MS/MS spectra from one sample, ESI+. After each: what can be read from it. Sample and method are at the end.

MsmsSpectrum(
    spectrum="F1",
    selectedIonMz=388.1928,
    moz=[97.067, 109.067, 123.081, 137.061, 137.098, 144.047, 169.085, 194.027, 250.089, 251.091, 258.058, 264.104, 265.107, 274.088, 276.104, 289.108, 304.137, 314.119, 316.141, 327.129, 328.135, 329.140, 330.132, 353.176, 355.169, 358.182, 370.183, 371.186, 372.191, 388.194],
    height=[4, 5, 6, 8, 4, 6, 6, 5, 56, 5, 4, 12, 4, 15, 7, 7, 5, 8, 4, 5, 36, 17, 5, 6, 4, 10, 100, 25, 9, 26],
    ann=["", "", "", "", "", "C6H10NOS+", "C9H13O3+", "C9H8NO2S+", "C13H16NO2S+", "", "C14H12NO2S+", "C14H18NO2S+", "", "C15H16NO2S+", "C15H18NO2S+", "", "C17H22NO2S+ loss of C5H8O", "C18H20NO2S+ loss of C4H10O", "", "", "C19H22NO2S+ loss of C3H8O", "", "", "", "", "C21H28NO2S+ loss of CH2O", "C22H28NO2S+ loss of H2O", "", "", "C22H30NO3S+ precursor"]
)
Tentative composition C22H30NO3S+. Eluted at 409 s.

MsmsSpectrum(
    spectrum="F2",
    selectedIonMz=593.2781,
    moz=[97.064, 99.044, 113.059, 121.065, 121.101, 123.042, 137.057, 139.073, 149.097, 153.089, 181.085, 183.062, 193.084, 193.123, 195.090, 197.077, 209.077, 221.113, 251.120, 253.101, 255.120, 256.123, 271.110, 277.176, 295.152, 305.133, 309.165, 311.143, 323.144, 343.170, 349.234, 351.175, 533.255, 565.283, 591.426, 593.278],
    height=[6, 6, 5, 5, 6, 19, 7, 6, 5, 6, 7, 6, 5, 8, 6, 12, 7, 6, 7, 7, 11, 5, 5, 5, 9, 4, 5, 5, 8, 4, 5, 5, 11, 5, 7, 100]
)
Precursor loses CO to 565.283. Small ions: 121.101 C9H13+, 99.044 C5H7O2+. No confident formula. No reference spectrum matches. Eluted at 496 s.

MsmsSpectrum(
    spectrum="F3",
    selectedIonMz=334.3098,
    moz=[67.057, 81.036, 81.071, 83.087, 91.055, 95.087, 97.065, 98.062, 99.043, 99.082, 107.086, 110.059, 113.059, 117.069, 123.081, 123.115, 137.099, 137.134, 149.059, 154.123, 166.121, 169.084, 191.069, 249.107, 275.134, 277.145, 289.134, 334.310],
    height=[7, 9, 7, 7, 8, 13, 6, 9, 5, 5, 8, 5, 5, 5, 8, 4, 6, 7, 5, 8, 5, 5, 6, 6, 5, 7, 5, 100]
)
Tentative composition C22H40NO+. Eluted at 512 s.

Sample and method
Organism or sample type: Homo sapiens
Acquired on: maXis
Preparation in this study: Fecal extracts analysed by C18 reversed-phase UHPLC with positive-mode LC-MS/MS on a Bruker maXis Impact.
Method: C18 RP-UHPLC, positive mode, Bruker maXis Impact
Time: post supplementation
Treatment: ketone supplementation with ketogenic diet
Material: feces
Study: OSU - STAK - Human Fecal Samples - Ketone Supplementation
